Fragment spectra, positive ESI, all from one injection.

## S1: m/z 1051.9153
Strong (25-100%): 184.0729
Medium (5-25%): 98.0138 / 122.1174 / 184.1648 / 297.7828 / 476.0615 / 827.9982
Tentative composition C63H124N2O7P+.
Fragment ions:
  m/z 184.0729 C5H15NO4P+

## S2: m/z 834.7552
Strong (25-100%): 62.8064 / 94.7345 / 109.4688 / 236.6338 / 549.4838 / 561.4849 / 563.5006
Tentative composition C52H100NO6+.
Fragment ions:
  m/z 563.5006 C36H67O4+
  m/z 561.4849 C36H65O4+
  m/z 549.4838 C35H65O4+

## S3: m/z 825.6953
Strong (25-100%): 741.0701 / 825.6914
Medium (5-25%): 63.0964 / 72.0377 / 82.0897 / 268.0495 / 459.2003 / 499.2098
Ion formula C51H94NaO6+; adduct and structure open. Another ion of the same compound would help confirm this. Some main peaks are unassigned, so the spectrum may be mixed.

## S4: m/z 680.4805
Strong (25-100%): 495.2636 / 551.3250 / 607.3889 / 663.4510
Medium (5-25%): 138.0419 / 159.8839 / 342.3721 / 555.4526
[M+NH4]+ of C42H63O4P, probably Tris(2,4-di-tert-butylphenyl)phosphate, CC(C)(C)c1ccc(OP(=O)(Oc2ccc(C(C)(C)C)cc2C(C)(C)C)Oc2ccc(C(C)(C)C)cc2C(C)(C)C)c(C(C)(C)C)c1. Class: Organic phosphoric acids and derivatives.
Chance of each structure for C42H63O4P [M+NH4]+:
  0.71 Tris(2,4-di-tert-butylphenyl)phosphate, CC(C)(C)c1ccc(OP(=O)(Oc2ccc(C(C)(C)C)cc2C(C)(C)C)Oc2ccc(C(C)(C)C)cc2C(C)(C)C)c(C(C)(C)C)c1
  0.04 tris(3,5-ditert-butylphenyl) phosphate, CC(C)(C)c1cc(OP(=O)(Oc2cc(C(C)(C)C)cc(C(C)(C)C)c2)Oc2cc(C(C)(C)C)cc(C(C)(C)C)c2)cc(C(C)(C)C)c1
  0.25 not listed
Fragment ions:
  m/z 663.4510 C42H64O4P+ (NH3 lost)
  m/z 607.3889 C38H56O4P+ (C4H11N lost)
  m/z 551.3250 C34H48O4P+ (C8H19N lost)
  m/z 495.2636 C30H40O4P+ (C12H27N lost)
  m/z 342.3721 C22H48NO+

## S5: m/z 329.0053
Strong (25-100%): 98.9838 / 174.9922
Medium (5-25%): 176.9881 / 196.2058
Tentative composition C9H19Cl3O4P+. What was isolated is the M+2 isotope of that ion.

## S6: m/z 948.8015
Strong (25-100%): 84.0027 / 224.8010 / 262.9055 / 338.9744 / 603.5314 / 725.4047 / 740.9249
Likely formula C61H102O6 ([M+NH4]+, ion C61H106NO6+). Some main peaks are unassigned, so the spectrum may be mixed.

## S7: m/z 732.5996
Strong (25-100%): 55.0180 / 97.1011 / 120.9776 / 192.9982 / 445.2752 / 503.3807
Tentative composition C42H86NO4S2+.
Fragment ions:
  m/z 192.9982 C6H9O3S2+
  m/z 120.9776 C3H5OS2+
  m/z 97.1011 C7H13+
  m/z 55.0180 C3H3O+

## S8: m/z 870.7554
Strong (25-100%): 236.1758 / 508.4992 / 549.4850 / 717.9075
Likely formula C55H96O6 ([M+NH4]+, ion C55H100NO6+).
Fragment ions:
  m/z 549.4850 C35H65O4+
  m/z 508.4992 C37H64+•
  m/z 236.1758 C15H24O2+•

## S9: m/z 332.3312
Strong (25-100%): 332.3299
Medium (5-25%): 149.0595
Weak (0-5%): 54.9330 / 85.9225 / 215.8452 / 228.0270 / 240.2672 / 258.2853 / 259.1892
Tentative composition C23H42N+.

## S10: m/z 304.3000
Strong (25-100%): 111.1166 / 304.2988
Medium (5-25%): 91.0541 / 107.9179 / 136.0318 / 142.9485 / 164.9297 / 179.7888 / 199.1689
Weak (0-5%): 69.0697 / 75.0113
No confident match or formula.

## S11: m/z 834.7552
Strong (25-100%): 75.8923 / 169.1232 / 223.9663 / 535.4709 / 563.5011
Tentative composition C52H100NO6+.
Fragment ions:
  m/z 563.5011 C36H67O4+
  m/z 535.4709 C34H63O4+

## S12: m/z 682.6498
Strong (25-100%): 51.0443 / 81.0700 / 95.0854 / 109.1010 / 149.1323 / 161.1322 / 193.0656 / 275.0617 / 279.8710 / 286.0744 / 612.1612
Tentatively SE 28:1/18:1, CCCCCCCCC=CCCCCCCCC(=O)OC1CCC2(C)C(=CCC3C2CCC2(C)C(C(C)CCC(C)C(C)C)CCC32)C1 or a related isomer (C46H80O2, [M+NH4]+).
Chance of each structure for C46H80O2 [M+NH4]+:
  0.22 Campestanyl-18:2, CCCCCC=CCC=CCCCCCCCC(=O)OC1CCC2(C)C(CCC3C2CCC2(C)C(C(C)CCC(C)C(C)C)CCC32)C1
  0.05 SE 28:1/18:1, CCCCCCCCC=CCCCCCCCC(=O)OC1CCC2(C)C(=CCC3C2CCC2(C)C(C(C)CCC(C)C(C)C)CCC32)C1
  0.73 not listed
Fragment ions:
  m/z 161.1322 C12H17+
  m/z 149.1323 C11H17+
  m/z 109.1010 C8H13+
  m/z 95.0854 C7H11+
  m/z 81.0700 C6H9+

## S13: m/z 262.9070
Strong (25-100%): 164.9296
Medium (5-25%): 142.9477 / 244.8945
Likely inorganic or metal-containing ion.

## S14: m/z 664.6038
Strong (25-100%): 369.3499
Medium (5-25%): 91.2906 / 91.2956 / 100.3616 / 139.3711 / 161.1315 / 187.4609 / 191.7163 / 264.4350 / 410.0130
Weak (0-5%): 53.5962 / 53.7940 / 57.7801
Probably CE 18:3, C45H74O2, as [M+NH4]+.
Fragment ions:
  m/z 369.3499 C27H45+
  m/z 161.1315 C12H17+

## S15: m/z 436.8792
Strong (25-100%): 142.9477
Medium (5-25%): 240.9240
Likely inorganic or metal-containing ion.

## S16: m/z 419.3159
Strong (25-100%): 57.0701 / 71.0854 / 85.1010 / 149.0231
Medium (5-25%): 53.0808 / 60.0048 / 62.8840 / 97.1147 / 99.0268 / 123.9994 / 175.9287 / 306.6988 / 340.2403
Tentative composition C26H43O4+. The call may need more than this one scan.
Fragment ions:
  m/z 149.0231 C8H5O3+
  m/z 85.1010 C6H13+
  m/z 71.0854 C5H11+
  m/z 57.0701 C4H9+

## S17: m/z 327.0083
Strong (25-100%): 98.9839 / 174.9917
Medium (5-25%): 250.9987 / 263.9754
Tentative composition C9H19Cl3O4P+.
Chance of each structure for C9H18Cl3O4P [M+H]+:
  0.39 Tris(2-chloropropyl) phosphate, CC(Cl)COP(=O)(OCC(C)Cl)OCC(C)Cl
  0.17 Tris(1-chloro-2-propyl)phosphate, CC(CCl)OP(=O)(OC(C)CCl)OC(C)CCl
  0.06 bis(1-chloropropan-2-yl) 2-chloropropyl phosphate, CC(Cl)COP(=O)(OC(C)CCl)OC(C)CCl
  0.04 1-chloropropan-2-yl bis(2-chloropropyl) phosphate, CC(Cl)COP(=O)(OCC(C)Cl)OC(C)CCl
  0.04 Tris(3-chloropropyl) phosphate, O=P(OCCCCl)(OCCCCl)OCCCCl
  0.30 not listed

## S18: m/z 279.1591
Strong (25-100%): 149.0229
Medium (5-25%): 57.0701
Tentatively Dibutyl phthalate, CCCCOC(=O)c1ccccc1C(=O)OCCCC or a related isomer (C16H22O4, [M+H]+). Class: Benzene and substituted derivatives.
Chance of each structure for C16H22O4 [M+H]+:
  0.55 Dibutyl phthalate, CCCCOC(=O)c1ccccc1C(=O)OCCCC
  0.11 Diisobutyl phthalate, CC(C)COC(=O)c1ccccc1C(=O)OCC(C)C
  0.34 not listed
Fragment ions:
  m/z 149.0229 C8H5O3+ (C8H18O lost)
  m/z 57.0701 C4H9+

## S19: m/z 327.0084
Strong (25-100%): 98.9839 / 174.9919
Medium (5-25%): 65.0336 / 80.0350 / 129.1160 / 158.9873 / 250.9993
Tentative composition C9H19Cl3O4P+.
Chance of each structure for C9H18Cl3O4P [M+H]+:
  0.39 Tris(2-chloropropyl) phosphate, CC(Cl)COP(=O)(OCC(C)Cl)OCC(C)Cl
  0.17 Tris(1-chloro-2-propyl)phosphate, CC(CCl)OP(=O)(OC(C)CCl)OC(C)CCl
  0.06 bis(1-chloropropan-2-yl) 2-chloropropyl phosphate, CC(Cl)COP(=O)(OC(C)CCl)OC(C)CCl
  0.04 1-chloropropan-2-yl bis(2-chloropropyl) phosphate, CC(Cl)COP(=O)(OCC(C)Cl)OC(C)CCl
  0.04 Tris(3-chloropropyl) phosphate, O=P(OCCCCl)(OCCCCl)OCCCCl
  0.30 not listed

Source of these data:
Organism or sample type: Homo sapiens
MS platform: Thermo Q Exactive Orbitrap
Sample: strain: CWR22res; material: prostate cancer cells; genotype: empty vector control; extract: butanol-methanol 1:1; chromatography: Reversed phase; Acquity CSH C18 (100 x 2.1mm, 1.7um); condition: CWR22res_EV
Dataset: THEM6-mediated lipid remodelling sustains stress resistance in cancer (Part 3)
